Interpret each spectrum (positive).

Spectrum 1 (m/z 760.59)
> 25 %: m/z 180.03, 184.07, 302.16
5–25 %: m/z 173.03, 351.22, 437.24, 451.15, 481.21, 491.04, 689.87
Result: Best ion formula, uncertain: C42H83NO8P+. A better scan would help confirm this. Retention 4.7 min.

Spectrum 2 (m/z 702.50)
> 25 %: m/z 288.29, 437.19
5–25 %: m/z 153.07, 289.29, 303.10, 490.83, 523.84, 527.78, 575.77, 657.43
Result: Best ion formula, uncertain: C38H73NO8P+. A better scan would help confirm this. Retention 5.3 min.

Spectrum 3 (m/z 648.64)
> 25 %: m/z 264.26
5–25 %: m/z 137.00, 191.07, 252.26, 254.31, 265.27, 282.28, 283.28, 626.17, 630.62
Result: Best ion formula, uncertain: C42H82NO3+. Retention 11.0 min.

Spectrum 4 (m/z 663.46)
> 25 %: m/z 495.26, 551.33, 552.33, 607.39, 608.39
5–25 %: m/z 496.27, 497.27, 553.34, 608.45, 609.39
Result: Best ion formula, uncertain: C42H64O4P+. A better scan would help confirm this. Estimated probability 0.80. Retention 11.7 min.
Ranked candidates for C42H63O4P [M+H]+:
  Tris(2,4-di-tert-butylphenyl)phosphate, CC(C)(C)c1ccc(OP(=O)(Oc2ccc(C(C)(C)C)cc2C(C)(C)C)Oc2ccc(C(C)(C)C)cc2C(C)(C)C)c(C(C)(C)C)c1: 31%
  tris(2,6-ditert-butylphenyl) phosphate, CC(C)(C)c1cccc(C(C)(C)C)c1OP(=O)(Oc1c(C(C)(C)C)cccc1C(C)(C)C)Oc1c(C(C)(C)C)cccc1C(C)(C)C: 3%
  none of these: 66%

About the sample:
Species: Homo sapiens
Instrument: maXis
Clinical group: cystic fibrosis
Extract: ethyl acetate then methanol
Material: sputum
Title: Old Sputum Longitudinal
